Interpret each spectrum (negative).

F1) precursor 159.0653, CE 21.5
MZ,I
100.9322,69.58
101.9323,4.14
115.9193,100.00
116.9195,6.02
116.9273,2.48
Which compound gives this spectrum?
Reads as inorganic or metal-containing ion. Confidence 0.80. The spectrum may be mixed. Retention 25.0 min.

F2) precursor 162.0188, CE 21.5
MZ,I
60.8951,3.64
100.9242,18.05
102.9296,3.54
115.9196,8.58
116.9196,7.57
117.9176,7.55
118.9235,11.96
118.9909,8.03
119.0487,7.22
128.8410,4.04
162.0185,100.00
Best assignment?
Reads as inorganic or metal-containing ion. Confidence 0.80. The spectrum may be mixed. Retention 25.0 min.

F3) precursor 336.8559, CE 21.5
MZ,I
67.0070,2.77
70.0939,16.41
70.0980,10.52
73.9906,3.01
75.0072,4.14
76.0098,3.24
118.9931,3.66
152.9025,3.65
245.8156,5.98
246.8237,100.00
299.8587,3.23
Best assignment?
Reads as inorganic or metal-containing ion. Confidence 0.80. Retention 25.0 min.

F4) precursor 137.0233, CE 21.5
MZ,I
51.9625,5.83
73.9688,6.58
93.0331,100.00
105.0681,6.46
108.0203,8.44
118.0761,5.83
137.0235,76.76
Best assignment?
Reads as inorganic or metal-containing ion. This scan alone may not settle the call. Confidence 0.78. The spectrum may be mixed. Retention 25.0 min.

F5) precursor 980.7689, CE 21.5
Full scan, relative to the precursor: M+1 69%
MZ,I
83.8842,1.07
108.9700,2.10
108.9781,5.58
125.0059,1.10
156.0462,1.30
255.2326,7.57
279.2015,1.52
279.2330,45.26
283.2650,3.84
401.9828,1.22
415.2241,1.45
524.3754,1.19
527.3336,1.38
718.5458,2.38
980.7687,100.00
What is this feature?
Tentatively CCCCCC=CCC=CCCCCCCCC(=O)OCC(COP(=O)(O)OCCNC(=O)CCCCCCCCCCCCCCCCC)OC(=O)CCCCCCCCCCCCCCC or a related isomer (C57H108NO9P, [M-H]-). Likely class: Glycerophospholipids. Confidence 0.53. Retention 25.0 min.
Peak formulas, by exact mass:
  108.9700: CH2O4P-
  108.9781: CHO6-
  255.2326: C16H31O2-
  279.2330: C18H31O2-
  283.2650: C18H35O2-
  980.7687: C57H107NO9P- precursor
Structure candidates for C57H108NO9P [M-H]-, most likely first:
  CCCCCC=CCC=CCCCCCCCC(=O)OCC(COP(=O)(O)OCCNC(=O)CCCCCCCCCCCCCCCCC)OC(=O)CCCCCCCCCCCCCCC 32%
  CCCCCC=CCC=CCCCCCCCC(=O)OC(COC(=O)CCCCCCCCCCCCCCC)COP(=O)(O)OCCNC(=O)CCCCCCCCCCCCCCCCC 31%
  none of these 37%

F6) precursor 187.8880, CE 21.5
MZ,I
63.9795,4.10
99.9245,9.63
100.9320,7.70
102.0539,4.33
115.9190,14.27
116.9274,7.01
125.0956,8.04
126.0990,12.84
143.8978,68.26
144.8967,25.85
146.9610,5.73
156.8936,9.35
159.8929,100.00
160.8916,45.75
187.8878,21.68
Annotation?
Reads as inorganic or metal-containing ion. Confidence 0.80. Retention 25.0 min.

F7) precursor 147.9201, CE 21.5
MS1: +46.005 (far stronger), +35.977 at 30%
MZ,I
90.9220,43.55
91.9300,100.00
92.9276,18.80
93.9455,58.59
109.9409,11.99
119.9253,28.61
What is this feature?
Reads as inorganic or metal-containing ion. Confidence 0.80. Retention 25.0 min.

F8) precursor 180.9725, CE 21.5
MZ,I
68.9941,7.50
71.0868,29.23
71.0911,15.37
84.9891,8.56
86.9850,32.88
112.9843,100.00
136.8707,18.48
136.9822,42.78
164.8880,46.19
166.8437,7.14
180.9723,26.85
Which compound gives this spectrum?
Reads as inorganic or metal-containing ion. Confidence 0.80. The spectrum may be mixed. Retention 25.0 min.

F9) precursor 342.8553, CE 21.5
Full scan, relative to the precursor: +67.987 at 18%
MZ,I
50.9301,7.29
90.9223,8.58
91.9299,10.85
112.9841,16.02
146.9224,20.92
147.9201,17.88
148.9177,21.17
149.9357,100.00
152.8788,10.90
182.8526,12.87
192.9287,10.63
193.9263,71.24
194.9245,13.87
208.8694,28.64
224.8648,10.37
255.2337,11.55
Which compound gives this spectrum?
Reads as inorganic or metal-containing ion. Confidence 0.80. Retention 25.0 min.

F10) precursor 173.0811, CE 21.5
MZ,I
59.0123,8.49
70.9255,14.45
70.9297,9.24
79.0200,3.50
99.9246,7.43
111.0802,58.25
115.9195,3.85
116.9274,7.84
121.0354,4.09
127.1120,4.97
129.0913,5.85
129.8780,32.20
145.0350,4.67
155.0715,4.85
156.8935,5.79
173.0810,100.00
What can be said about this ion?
Neutral losses: CO2 to 129.0913. Retention 25.0 min.

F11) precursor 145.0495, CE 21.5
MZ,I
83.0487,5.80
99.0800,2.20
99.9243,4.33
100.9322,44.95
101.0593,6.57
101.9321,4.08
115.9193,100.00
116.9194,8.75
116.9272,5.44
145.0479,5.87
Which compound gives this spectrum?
Reads as inorganic or metal-containing ion. Confidence 0.80. The spectrum may be mixed. Retention 25.0 min.

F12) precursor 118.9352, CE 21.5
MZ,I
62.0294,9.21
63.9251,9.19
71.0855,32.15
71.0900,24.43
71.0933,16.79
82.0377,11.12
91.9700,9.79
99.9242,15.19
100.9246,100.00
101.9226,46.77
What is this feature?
Reads as inorganic or metal-containing ion. This scan alone may not settle the call. Confidence 0.78. The spectrum may be mixed. Retention 25.0 min.

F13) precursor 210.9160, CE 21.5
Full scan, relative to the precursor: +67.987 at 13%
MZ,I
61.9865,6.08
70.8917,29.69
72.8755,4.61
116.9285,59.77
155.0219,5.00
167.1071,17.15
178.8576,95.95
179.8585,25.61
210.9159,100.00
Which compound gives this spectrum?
Reads as inorganic or metal-containing ion. Confidence 0.80. Retention 25.0 min.

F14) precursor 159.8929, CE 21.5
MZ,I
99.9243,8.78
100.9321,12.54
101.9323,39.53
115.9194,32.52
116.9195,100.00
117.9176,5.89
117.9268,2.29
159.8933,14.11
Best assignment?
Reads as inorganic or metal-containing ion. Confidence 0.80. The spectrum may be mixed. Retention 25.0 min.

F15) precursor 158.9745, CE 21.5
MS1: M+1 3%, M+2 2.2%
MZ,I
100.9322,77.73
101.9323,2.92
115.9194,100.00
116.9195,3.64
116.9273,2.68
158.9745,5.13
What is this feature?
Reads as inorganic or metal-containing ion. Confidence 0.80. Retention 25.0 min.

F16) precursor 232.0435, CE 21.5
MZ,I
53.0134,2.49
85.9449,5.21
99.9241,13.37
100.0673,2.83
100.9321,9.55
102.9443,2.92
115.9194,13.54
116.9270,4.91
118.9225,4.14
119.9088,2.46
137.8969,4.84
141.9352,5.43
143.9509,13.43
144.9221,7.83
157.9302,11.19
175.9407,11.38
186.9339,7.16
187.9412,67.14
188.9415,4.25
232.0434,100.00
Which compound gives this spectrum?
Reads as inorganic or metal-containing ion. Confidence 0.80. The spectrum may be mixed. Retention 25.0 min.

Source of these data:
Organism: Solanum lycopersicum
MS platform: Thermo Q Exactive Plus Orbitrap
Sample: method: C30 reversed phase, negative mode; extract: isopropanol/chloroform/methanol lipid extraction; material: roots; treatment: hypoxia (48 h waterlogging); strain: Moneymaker; chromatography: Reversed phase; Thermo Accucore C30 (150 x 2.1mm,2.6um)
Title: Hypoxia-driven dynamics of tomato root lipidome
